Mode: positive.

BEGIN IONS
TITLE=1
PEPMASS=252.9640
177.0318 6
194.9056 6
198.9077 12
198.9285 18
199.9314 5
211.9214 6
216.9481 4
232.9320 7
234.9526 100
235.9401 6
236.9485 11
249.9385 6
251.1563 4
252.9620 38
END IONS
Likely inorganic or metal-containing ion. It comes off at 1.7 min.

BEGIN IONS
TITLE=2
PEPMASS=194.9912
133.1746 8
133.9996 5
135.0486 20
140.9559 19
166.0030 12
166.9933 15 C5H4NaO5+ (CO lost)
175.9732 30
176.9351 17
176.9810 68
177.9771 14
178.0412 21
194.9877 100
END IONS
Likely formula C6H4O6 ([M+Na]+, ion C6H4NaO6+). This scan alone may not settle the call. It comes off at 1.7 min.
Structure candidates for C6H4O6 [M+Na]+, most likely first: 20% Tetrahydroxyquinone, O=C1C(O)=C(O)C(=O)C(O)=C1O | 9% 3,5-dihydroxy-4-oxo-4H-pyran-2-carboxylic acid, O=C(O)c1occ(O)c(=O)c1O | 6% 4-hydroxyfuran-2,3-dicarboxylic acid, O=C(O)c1occ(O)c1C(=O)O | 3% 3-hydroxyfuran-2,4-dicarboxylic acid, O=C(O)c1coc(C(=O)O)c1O (in silico) | 62% something else

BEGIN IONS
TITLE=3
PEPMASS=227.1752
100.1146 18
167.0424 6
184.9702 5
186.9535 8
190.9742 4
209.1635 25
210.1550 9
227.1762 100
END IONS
Ion formula probably C12H23N2O2+. It comes off at 1.7 min.

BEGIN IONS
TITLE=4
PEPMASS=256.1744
107.0670 6
133.0847 16 C6H13O3+ (*CCOCCOCCO)
177.1112 14 C8H17O4+ (*CCOCCOCCOCCO)
178.1221 11
182.9440 12
203.0712 6
234.9509 14
236.9516 14
239.1492 100 C10H23O6+ (NH3 lost)
239.2362 11
240.1499 25
240.1796 7
240.7953 3
252.9573 8
END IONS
Likely pentaethylene glycol, OCCOCCOCCOCCOCCO (C10H22O6, [M+NH4]+). This scan alone may not settle the call. It comes off at 1.7 min.
Structure candidates for C10H22O6 [M+NH4]+, most likely first: 82% pentaethylene glycol, OCCOCCOCCOCCOCCO | 18% something else

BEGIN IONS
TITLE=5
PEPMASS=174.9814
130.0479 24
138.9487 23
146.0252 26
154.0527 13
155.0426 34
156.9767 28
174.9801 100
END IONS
Likely inorganic or metal-containing ion. This scan alone may not settle the call. It comes off at 1.7 min.

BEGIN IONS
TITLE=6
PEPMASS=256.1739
108.0748 11
133.0852 22 C6H13O3+ (*CCOCCOCCO)
134.0885 14
177.1099 10
177.1864 7
201.9223 8
218.9352 10
236.9527 27
239.1512 100 C10H23O6+ (NH3 lost)
240.1553 15
END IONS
Likely pentaethylene glycol, OCCOCCOCCOCCOCCO (C10H22O6, [M+NH4]+). This scan alone may not settle the call. It comes off at 1.8 min.
Structure candidates for C10H22O6 [M+NH4]+, most likely first: 81% pentaethylene glycol, OCCOCCOCCOCCOCCO | 19% something else

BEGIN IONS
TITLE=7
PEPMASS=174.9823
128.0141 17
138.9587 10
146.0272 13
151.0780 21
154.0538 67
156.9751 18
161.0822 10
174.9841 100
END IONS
Likely inorganic or metal-containing ion. This scan alone may not settle the call. It comes off at 1.8 min.

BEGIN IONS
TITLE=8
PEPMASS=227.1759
100.1133 34 C6H14N+
101.1130 3
147.0310 3
148.0576 3
151.0437 3
159.9698 3
163.0281 3
182.1592 3
209.1633 13 C12H21N2O+ (H2O lost)
209.9481 2
227.1742 100 precursor
END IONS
Likely formula C12H22N2O2 ([M+H]+, ion C12H23N2O2+). This scan alone may not settle the call. It comes off at 1.8 min.
Structure candidates for C12H22N2O2 [M+H]+, most likely first: 39% 1,8-diazacyclotetradecane-2,7-dione, O=C1CCCCC(=O)NCCCCCCN1 | 61% something else

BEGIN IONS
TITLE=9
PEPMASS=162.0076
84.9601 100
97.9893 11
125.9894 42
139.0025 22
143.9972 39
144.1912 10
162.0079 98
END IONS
Likely metal adduct ion. It comes off at 1.8 min.

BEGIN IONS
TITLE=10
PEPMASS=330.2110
133.0861 38 C6H13O3+
196.9113 18
246.8379 8
250.1630 14 C11H24NO5+ (C2H8O3 lost)
252.9304 11
261.1230 12
272.8814 21
283.1403 15
284.9079 13
286.1714 9
294.9077 9
301.1380 8
303.1900 15
312.9364 12
313.1837 100 C13H29O8+ (NH3 lost)
314.1869 26
318.8697 5
END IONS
Ion formula probably C13H32NO8+. This ion alone may not settle the call. It comes off at 1.8 min.

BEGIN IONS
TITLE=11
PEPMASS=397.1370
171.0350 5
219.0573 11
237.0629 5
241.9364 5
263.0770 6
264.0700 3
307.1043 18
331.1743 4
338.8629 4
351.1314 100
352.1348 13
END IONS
Losses from the precursor: CH2O2 to 351.1314. Candidate ion formulas, none certain: C16H21N4O8+, score 0.13. It comes off at 1.8 min.

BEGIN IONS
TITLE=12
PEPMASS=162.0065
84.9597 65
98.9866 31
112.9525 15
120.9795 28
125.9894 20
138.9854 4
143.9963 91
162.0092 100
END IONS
Likely inorganic or metal-containing ion. This scan alone may not settle the call. It comes off at 1.8 min.

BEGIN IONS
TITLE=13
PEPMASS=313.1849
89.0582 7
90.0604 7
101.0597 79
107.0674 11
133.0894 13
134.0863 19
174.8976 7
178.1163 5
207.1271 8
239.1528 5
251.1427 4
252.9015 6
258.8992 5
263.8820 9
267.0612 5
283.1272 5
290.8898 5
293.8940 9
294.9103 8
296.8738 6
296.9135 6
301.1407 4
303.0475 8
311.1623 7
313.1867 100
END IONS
Composition C13H29O8+; not identified further. This scan alone may not settle the call. It comes off at 1.9 min.

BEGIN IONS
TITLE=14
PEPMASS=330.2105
102.0611 3
107.0706 7 C4H11O3+
145.0855 7 C7H13O3+
149.0586 7 C9H9O2+
151.0923 13
176.0769 6
207.1213 12
224.9131 7
252.1541 6
276.8627 4
306.8947 6
307.1855 4
312.9305 6
313.1862 100 C13H29O8+ (NH3 lost)
314.1870 10
314.2369 5
315.1884 4
328.1465 4
END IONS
Ion formula probably C13H32NO8+. This ion alone may not settle the call. It comes off at 1.9 min.

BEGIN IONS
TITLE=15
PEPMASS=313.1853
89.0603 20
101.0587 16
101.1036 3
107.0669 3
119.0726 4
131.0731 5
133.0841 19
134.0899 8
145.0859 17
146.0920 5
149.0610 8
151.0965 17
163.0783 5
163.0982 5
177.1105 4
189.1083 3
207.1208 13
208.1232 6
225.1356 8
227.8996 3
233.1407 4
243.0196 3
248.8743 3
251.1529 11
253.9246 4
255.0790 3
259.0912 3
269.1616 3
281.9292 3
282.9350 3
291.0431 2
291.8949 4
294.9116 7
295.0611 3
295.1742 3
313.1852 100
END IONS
Likely formula C13H28O8 ([M+H]+, ion C13H29O8+). It comes off at 1.9 min.

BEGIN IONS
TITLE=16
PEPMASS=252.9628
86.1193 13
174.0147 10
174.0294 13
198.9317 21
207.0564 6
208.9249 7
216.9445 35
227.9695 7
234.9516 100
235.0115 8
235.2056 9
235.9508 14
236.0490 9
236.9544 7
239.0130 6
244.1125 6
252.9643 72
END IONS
Likely inorganic or metal-containing ion. It comes off at 1.9 min.

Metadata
Source: Homo sapiens
Acquired on: maXis
Study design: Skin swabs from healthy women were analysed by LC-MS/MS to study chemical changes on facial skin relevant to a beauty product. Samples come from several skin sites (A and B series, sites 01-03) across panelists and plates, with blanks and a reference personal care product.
Sample: method: C18 reverse phase, ESI positive, maXis; clinical group: healthy; extract: ethanol-water 1:1; material: facial skin swab
Study: Shiseido skin samples
Keywords: skin, beauty products
